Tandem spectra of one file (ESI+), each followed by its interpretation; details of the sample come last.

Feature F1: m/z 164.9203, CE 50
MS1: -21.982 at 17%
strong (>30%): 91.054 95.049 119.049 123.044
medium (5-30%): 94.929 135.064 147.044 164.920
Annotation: Formula: undetermined. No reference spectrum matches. Elutes at 494 s.

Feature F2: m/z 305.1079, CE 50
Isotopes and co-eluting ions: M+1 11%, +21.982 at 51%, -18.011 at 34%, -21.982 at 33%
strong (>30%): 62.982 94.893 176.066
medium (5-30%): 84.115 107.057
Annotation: Tentative composition C12H22N2O3PS+. A better scan would help confirm this. Elutes at 494 s.

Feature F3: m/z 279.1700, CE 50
strong (>30%): 70.065 [C4H8N+] 120.081 [C8H10N+] 166.047
medium (5-30%): 86.096 [C5H12N+]
Annotation: C15H23N2O3+; most likely C15H22N2O3 as [M+H]+. No structure assigned. Likely class: Carboxylic acids and derivatives. Estimated probability 0.96. The spectrum may be mixed. Elutes at 494 s.
Chance of each structure for C15H22N2O3 [M+H]+: H-Leu-Phe-OH, CC(C)CC(N)C(=O)NC(Cc1ccccc1)C(=O)O (6%) | H-Ile-Phe, CCC(C)C(N)C(=O)NC(Cc1ccccc1)C(=O)O (4%) | not listed (90%)

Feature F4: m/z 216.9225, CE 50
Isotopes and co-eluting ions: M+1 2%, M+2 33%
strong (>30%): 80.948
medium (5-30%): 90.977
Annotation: Likely salt cluster ion: C2O2ClF3Na3+. Estimated probability 0.97. Elutes at 494 s.

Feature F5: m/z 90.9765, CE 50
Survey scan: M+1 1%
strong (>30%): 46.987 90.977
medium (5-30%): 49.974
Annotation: Reads as inorganic or metal-containing ion. A better scan would help confirm this. Estimated probability 0.78. Elutes at 494 s.

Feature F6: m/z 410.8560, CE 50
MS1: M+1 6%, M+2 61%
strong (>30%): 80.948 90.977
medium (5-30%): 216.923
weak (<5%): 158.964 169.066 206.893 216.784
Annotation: Reads as inorganic or metal-containing ion. Estimated probability 0.80. Elutes at 495 s.

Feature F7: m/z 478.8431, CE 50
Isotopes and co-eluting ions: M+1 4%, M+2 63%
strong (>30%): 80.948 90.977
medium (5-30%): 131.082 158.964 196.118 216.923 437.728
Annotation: Reads as inorganic or metal-containing ion. Estimated probability 0.80. Elutes at 495 s.

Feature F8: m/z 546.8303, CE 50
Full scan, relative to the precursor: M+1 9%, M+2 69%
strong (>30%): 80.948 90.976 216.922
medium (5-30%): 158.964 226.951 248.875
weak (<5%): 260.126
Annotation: Reads as inorganic or metal-containing ion. Estimated probability 0.80. Elutes at 496 s.

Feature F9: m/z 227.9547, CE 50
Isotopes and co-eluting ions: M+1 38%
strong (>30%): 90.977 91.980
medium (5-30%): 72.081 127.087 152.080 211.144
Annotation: Formula: undetermined. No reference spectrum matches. Elutes at 496 s.

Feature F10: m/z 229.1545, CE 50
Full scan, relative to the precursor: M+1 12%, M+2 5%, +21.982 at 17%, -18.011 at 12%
strong (>30%): 70.065 [C4H8N+]
medium (5-30%): 90.977
weak (<5%): 92.981
Annotation: Tentative composition C11H21N2O3+. Estimated probability 0.79. Elutes at 497 s.
Chance of each structure for C11H20N2O3 [M+H]+: Pro-ile, CCC(C)C(NC(=O)C1CCCN1)C(=O)O (15%) | not listed (85%)

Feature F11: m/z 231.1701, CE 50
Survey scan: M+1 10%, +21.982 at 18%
strong (>30%): 72.081 [C4H10N+] 86.096 [C5H12N+]
medium (5-30%): 55.054 [C4H7+] 69.070 [C5H9+] 145.900
Annotation: Tentatively ValylIsoleucine, CCC(C)C(NC(=O)C(N)C(C)C)C(=O)O or a related isomer (C11H22N2O3, [M+H]+). Likely class: Carboxylic acids and derivatives. Estimated probability 0.55. Elutes at 497 s.

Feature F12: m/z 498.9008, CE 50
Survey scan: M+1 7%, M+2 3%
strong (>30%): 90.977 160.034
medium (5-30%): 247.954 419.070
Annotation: Reads as inorganic or metal-containing ion. A better scan would help confirm this. Estimated probability 0.78. Elutes at 497 s.

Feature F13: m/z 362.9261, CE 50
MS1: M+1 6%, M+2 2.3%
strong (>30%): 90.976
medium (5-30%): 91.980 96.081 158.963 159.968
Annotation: Reads as inorganic or metal-containing ion. Estimated probability 0.80. Elutes at 497 s.

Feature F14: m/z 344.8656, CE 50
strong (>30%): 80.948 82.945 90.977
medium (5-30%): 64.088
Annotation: Reads as inorganic or metal-containing ion. Estimated probability 0.80. Elutes at 497 s.

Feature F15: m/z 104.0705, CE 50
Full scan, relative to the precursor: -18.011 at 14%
strong (>30%): 56.049 [C3H6N+] 61.011
medium (5-30%): 57.033 [C3H5O+] 58.065 [C3H8N+] 87.044 [C4H7O2+] 104.070 [C4H10NO2+ (precursor)]
Annotation: C4H10NO2+; most likely C4H9NO2 as [M+H]+. No structure assigned. Estimated probability 0.86. Elutes at 497 s.
Chance of each structure for C4H9NO2 [M+H]+: (3-aminooxetan-3-yl)methanol, NC1(CO)COC1 (11%) | not listed (89%)

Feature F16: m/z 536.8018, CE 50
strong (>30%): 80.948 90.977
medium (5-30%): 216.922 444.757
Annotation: Reads as inorganic or metal-containing ion. Estimated probability 0.80. Elutes at 498 s.

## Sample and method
Organism: Escherichia coli
Acquired on: Thermo Orbitrap Exploris 240
Strain: clinical isolate
Time: 4 h
Material: culture supernatant
Dose: 4x MIC
Project: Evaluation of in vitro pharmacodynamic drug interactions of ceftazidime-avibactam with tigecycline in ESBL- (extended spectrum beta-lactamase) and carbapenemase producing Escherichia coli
